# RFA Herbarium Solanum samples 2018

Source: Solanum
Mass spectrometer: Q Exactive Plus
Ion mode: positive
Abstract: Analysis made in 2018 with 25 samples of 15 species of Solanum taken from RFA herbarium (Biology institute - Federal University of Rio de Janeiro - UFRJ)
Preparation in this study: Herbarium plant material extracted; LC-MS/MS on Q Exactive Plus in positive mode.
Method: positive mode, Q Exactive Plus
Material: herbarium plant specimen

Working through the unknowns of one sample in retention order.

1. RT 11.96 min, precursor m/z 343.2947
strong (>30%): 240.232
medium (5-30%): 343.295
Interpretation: Composition C19H39N2O3+; not identified further. Class: Carboxylic acids and derivatives. A better scan would help confirm this. Estimated probability 0.98.
Assigned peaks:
- 240.232 C15H30NO+
- 343.295 precursor

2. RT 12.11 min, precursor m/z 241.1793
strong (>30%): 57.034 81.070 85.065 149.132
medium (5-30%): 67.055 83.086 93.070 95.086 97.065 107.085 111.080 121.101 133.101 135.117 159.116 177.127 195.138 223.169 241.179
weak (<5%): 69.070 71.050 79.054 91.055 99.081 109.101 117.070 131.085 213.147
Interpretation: A weak lead: FA 12:2;O ethyl ester, C14H24O3, [M+H]+. Estimated probability 0.68.
Assigned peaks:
- 57.034 C3H5O+
- 67.055 C5H7+
- 69.070 C5H9+
- 79.054 C6H7+
- 81.070 C6H9+
- 83.086 C6H11+
- 85.065 C5H9O+
- 93.070 C7H9+
- 95.086 C7H11+
- 97.065 C6H9O+
- 107.085 C8H11+
- 111.080 C7H11O+
- 117.070 C9H9+
- 121.101 C9H13+
- 131.085 C10H11+
- 135.117 C10H15+
- 149.132 C11H17+ (loss of C3H8O3)
- 159.116 C12H15+ (loss of C2H10O3)
- 177.127 C12H17O+ (loss of C2H8O2)
- 195.138 C12H19O2+ (loss of C2H6O)
- 223.169 C14H23O2+ (loss of H2O)
- 241.179 precursor

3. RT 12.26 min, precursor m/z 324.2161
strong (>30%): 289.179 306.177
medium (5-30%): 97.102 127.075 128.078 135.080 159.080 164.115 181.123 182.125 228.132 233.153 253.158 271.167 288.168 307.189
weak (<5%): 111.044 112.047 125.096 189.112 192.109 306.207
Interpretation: C18H30NO4+; most likely C18H26O4 as [M+NH4]+. No structure assigned. Estimated probability 0.82.
Assigned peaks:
- 97.102 C7H13+
- 111.044 C6H7O2+
- 125.096 C8H13O+
- 127.075 C7H11O2+
- 135.080 C9H11O+
- 159.080 C11H11O+
- 181.123 C11H17O2+
- 189.112 C9H17O4+
- 233.153 C15H21O2+ (loss of C3H9NO2)
- 253.158 C18H21O+ (loss of H9NO3)
- 289.179 C18H25O3+ (loss of H2O + NH3)
- 306.207 C18H28NO3+ (loss of H2O)
- 307.189 C18H27O4+ (loss of NH3)
Candidates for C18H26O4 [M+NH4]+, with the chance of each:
- 0.15 8-[4-(3-carboxypropyl)phenyl]octanoic acid, O=C(O)CCCCCCCc1ccc(CCCC(=O)O)cc1
- 0.85 none of these

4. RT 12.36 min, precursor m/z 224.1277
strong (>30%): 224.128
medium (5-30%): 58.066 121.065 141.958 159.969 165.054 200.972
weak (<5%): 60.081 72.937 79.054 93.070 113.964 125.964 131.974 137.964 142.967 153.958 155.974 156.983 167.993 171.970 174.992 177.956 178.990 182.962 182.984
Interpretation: Best ion formula, uncertain: C12H18NO3+.

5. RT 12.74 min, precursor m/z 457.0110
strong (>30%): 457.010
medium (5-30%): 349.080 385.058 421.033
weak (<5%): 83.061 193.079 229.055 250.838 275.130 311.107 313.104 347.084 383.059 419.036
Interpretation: Precursor loses HCl to 421.033. Small ions: 83.061 C4H7N2+.

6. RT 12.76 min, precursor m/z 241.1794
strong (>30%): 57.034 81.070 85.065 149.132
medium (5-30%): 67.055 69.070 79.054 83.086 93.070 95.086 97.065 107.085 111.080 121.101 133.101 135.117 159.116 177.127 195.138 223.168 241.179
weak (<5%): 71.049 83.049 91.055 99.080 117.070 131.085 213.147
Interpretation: A weak lead: FA 12:2;O ethyl ester, C14H24O3, [M+H]+. Estimated probability 0.68.
Assigned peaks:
- 57.034 C3H5O+
- 67.055 C5H7+
- 69.070 C5H9+
- 79.054 C6H7+
- 81.070 C6H9+
- 83.086 C6H11+
- 85.065 C5H9O+
- 93.070 C7H9+
- 95.086 C7H11+
- 97.065 C6H9O+
- 107.085 C8H11+
- 111.080 C7H11O+
- 117.070 C9H9+
- 121.101 C9H13+
- 131.085 C10H11+
- 135.117 C10H15+
- 149.132 C11H17+ (loss of C3H8O3)
- 159.116 C12H15+ (loss of C2H10O3)
- 177.127 C12H17O+ (loss of C2H8O2)
- 195.138 C12H19O2+ (loss of C2H6O)
- 223.168 C14H23O2+ (loss of H2O)
- 241.179 precursor

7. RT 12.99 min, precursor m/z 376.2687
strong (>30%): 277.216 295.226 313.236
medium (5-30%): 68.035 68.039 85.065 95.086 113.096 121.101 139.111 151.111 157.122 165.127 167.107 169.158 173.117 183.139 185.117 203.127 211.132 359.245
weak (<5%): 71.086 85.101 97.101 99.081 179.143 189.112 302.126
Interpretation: C19H38NO6+; most likely C19H34O6 as [M+NH4]+. No structure assigned. Class: Fatty Acyls. Estimated probability 0.85.
Assigned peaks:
- 85.065 C5H9O+
- 95.086 C7H11+
- 97.101 C7H13+
- 99.081 C6H11O+
- 113.096 C7H13O+
- 121.101 C9H13+
- 139.111 C9H15O+
- 151.111 C10H15O+
- 157.122 C9H17O2+
- 165.127 C11H17O+
- 167.107 C10H15O2+
- 169.158 C11H21O+
- 173.117 C9H17O3+
- 179.143 C12H19O+
- 183.139 C11H19O2+
- 185.117 C10H17O3+
- 189.112 C9H17O4+
- 203.127 C10H19O4+
- 277.216 C18H29O2+ (loss of CH9NO4)
- 295.226 C18H31O3+ (loss of CH7NO3)
- 313.236 C18H33O4+ (loss of CH5NO2)

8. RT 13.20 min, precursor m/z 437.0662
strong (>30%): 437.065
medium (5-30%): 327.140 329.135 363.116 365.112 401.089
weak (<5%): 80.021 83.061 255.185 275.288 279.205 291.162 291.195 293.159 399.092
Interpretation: Precursor loses HCl to 401.089. Small ions: 83.061 C4H7N2+.
